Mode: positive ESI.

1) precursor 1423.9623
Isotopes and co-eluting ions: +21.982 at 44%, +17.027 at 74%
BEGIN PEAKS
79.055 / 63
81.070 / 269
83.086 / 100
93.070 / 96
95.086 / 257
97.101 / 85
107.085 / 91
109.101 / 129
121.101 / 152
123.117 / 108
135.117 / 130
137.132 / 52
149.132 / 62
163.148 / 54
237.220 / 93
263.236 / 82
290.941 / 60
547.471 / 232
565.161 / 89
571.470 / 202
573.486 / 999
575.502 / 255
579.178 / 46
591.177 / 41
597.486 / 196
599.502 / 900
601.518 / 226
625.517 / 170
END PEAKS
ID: Tentative composition C79H141O17P2+. This scan alone may not settle the call. Some main peaks are unassigned, so the spectrum may be mixed. Eluted at 947 s. Energy setting: 25.

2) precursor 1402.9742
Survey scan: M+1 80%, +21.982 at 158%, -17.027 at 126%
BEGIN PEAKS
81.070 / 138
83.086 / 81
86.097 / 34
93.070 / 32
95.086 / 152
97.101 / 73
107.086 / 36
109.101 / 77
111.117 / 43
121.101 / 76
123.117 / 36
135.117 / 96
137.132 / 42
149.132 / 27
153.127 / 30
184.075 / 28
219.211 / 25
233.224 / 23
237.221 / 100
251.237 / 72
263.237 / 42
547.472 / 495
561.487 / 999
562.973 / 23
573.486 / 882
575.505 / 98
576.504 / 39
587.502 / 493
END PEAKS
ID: Fragments with one fitting formula: 135.117 C10H15+, 95.086 C7H11+, 81.070 C6H9+. Eluted at 947 s. Energy setting: 25.

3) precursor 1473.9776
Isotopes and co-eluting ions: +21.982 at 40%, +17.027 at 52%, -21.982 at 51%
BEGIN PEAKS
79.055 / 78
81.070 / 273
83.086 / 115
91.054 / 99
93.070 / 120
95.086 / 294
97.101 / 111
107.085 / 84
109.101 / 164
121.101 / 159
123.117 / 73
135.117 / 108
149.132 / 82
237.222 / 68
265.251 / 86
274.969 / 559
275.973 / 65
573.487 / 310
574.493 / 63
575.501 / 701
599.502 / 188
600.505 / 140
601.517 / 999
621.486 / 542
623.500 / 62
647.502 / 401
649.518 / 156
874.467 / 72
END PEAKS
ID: Fragments with one fitting formula: 109.101 C8H13+, 95.086 C7H11+, 81.070 C6H9+. Eluted at 949 s. Energy setting: 25.

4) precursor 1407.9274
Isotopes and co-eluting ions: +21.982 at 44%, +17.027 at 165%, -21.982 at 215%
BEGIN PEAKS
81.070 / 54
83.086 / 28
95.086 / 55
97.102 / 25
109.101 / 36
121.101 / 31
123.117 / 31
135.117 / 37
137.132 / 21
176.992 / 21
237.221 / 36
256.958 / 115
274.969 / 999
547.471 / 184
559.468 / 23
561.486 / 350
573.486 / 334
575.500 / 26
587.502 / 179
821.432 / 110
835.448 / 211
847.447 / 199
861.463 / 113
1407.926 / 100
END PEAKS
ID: Fragments with one fitting formula: 95.086 C7H11+, 81.070 C6H9+. Eluted at 949 s. Energy setting: 25.

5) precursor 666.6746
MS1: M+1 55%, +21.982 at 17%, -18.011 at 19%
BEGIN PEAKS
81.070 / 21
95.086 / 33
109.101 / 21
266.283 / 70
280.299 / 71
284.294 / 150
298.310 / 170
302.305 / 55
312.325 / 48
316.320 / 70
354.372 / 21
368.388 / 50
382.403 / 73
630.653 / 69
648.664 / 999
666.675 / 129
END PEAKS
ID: A weak lead: Cer 43:0;O2, C43H87NO3, [M+H]+. Eluted at 950 s. Energy setting: 25.

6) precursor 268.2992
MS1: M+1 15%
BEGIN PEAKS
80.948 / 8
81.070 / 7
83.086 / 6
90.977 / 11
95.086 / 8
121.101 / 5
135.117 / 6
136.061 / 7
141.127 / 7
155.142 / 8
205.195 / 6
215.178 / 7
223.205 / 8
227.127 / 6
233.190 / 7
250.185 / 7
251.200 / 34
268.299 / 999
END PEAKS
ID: Fragments with one fitting formula: 83.086 C6H11+. Eluted at 951 s. Energy setting: 25.

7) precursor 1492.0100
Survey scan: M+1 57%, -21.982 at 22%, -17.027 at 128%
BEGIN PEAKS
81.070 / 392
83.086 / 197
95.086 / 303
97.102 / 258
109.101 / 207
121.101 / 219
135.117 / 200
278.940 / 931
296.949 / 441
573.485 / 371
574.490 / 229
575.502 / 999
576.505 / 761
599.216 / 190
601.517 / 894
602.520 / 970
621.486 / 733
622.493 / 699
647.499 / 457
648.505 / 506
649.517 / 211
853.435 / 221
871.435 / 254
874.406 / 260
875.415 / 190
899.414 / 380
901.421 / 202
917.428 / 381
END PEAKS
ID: Fragments with one fitting formula: 97.102 C7H13+, 95.086 C7H11+, 81.070 C6H9+. Eluted at 951 s. Energy setting: 25.

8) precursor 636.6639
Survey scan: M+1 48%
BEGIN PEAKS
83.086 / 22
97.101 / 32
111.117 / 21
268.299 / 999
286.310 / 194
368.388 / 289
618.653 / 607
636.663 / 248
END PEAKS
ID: [M+H]+ of C42H85NO2; a weak lead is N-[(2S,3R)-3-hydroxyoctadecan-2-yl]tetracosanamide, CCCCCCCCCCCCCCCCCCCCCCCC(=O)NC(C)C(O)CCCCCCCCCCCCCCC or something close to it. Eluted at 951 s. Energy setting: 25.
Chance of each structure for C42H85NO2 [M+H]+: N-[(2S,3R)-3-hydroxyoctadecan-2-yl]tetracosanamide, CCCCCCCCCCCCCCCCCCCCCCCC(=O)NC(C)C(O)CCCCCCCCCCCCCCC: 0.53; N-(1-hydroxyoctadecan-2-yl)tetracosanamide, CCCCCCCCCCCCCCCCCCCCCCCC(=O)NC(CO)CCCCCCCCCCCCCCCC: 0.05; none of these: 0.42

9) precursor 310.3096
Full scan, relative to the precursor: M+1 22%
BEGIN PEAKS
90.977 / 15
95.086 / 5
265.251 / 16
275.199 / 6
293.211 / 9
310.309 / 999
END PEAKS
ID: Tentative composition C20H40NO+. This scan alone may not settle the call. Eluted at 952 s. Energy setting: 25.

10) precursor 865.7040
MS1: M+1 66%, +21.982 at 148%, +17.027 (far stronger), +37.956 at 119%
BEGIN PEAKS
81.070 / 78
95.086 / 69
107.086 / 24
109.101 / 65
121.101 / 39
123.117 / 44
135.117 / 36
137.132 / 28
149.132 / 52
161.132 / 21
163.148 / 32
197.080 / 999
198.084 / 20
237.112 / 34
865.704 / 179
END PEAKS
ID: Tentative composition C59H93O4+. Another ion of the same compound would help confirm this. Eluted at 953 s. Energy setting: 25.

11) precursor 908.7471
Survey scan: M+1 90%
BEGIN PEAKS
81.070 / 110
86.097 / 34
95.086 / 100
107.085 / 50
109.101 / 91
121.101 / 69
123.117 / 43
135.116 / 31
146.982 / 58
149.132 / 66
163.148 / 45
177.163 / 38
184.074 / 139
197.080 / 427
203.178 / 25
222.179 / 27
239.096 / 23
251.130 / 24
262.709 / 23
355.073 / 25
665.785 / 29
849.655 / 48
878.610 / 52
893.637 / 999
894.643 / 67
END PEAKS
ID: Fragments with one fitting formula: 109.101 C8H13+, 95.086 C7H11+, 81.070 C6H9+. Eluted at 953 s. Energy setting: 25.

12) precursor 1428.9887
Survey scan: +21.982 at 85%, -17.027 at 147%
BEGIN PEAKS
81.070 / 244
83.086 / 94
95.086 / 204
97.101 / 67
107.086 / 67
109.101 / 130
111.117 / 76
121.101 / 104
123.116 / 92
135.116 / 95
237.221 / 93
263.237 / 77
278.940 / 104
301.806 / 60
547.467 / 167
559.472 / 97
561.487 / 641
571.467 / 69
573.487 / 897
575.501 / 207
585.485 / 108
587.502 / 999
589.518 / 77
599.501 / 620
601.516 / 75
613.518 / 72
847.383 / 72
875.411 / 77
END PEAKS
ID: Fragments with one fitting formula: 109.101 C8H13+, 95.086 C7H11+, 81.070 C6H9+. Eluted at 954 s. Energy setting: 25.

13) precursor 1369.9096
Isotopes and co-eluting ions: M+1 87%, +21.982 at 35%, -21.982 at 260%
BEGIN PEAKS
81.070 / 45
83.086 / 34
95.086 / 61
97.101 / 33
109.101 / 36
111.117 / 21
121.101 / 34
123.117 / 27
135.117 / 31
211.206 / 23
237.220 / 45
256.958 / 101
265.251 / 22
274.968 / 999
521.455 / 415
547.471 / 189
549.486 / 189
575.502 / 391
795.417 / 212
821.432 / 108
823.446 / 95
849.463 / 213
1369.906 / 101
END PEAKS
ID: Tentative composition C73H136NaO17P2+. Some main peaks are unassigned, so the spectrum may be mixed. Eluted at 954 s. Energy setting: 25.

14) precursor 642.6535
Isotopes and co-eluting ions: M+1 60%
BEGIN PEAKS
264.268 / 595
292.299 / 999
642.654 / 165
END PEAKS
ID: Composition C44H84NO+; not identified further. Another ion of the same compound would help confirm this. Eluted at 954 s. Energy setting: 25.

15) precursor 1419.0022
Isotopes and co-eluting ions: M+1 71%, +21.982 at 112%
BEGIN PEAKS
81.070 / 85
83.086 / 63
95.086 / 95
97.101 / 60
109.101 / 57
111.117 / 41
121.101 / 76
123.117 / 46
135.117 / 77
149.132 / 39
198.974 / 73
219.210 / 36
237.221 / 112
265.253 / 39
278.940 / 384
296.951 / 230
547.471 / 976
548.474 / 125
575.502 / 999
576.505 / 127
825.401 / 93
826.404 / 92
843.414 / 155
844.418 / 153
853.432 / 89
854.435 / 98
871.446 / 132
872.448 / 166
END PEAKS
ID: Fragments with one fitting formula: 135.117 C10H15+, 95.086 C7H11+, 81.070 C6H9+. Eluted at 955 s. Energy setting: 25.

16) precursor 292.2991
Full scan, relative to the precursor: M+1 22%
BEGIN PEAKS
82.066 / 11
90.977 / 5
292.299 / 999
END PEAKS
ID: Tentative composition C20H38N+. Eluted at 955 s. Energy setting: 25.

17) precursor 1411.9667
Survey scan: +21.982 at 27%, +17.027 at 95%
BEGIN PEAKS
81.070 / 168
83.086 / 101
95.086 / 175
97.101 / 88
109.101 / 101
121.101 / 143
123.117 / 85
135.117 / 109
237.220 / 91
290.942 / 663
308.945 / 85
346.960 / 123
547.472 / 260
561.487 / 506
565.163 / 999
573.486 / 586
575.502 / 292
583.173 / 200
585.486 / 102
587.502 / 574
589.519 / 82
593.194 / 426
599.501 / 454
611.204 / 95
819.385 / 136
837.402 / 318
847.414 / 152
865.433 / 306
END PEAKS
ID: Fragments with one fitting formula: 121.101 C9H13+, 95.086 C7H11+, 81.070 C6H9+. Eluted at 955 s. Energy setting: 25.

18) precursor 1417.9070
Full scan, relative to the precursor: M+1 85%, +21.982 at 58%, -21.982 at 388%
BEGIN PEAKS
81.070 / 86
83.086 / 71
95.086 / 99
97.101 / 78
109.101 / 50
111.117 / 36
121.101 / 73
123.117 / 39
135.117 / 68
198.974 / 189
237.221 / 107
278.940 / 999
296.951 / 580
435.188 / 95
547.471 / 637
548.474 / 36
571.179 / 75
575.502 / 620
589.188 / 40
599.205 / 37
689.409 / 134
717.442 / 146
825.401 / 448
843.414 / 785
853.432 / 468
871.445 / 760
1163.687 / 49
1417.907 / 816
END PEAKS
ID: Tentative composition C77H136NaO17P2+. Some main peaks are unassigned, so the spectrum may be mixed. Eluted at 955 s. Energy setting: 25.

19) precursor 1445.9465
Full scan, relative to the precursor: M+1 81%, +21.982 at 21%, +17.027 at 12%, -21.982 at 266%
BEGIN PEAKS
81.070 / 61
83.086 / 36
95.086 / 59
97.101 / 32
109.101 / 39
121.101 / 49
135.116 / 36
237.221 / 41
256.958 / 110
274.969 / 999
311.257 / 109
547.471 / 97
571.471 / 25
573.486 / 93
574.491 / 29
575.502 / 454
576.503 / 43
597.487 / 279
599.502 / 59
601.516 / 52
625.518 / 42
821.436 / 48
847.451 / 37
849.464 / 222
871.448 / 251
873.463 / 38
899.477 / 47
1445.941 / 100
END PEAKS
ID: Tentative composition C79H140NaO17P2+. Another ion of the same compound would help confirm this. Eluted at 956 s. Energy setting: 25.

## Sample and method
Organism: Homo sapiens
MS platform: ABI Sciex 6600 TripleTOF
Sample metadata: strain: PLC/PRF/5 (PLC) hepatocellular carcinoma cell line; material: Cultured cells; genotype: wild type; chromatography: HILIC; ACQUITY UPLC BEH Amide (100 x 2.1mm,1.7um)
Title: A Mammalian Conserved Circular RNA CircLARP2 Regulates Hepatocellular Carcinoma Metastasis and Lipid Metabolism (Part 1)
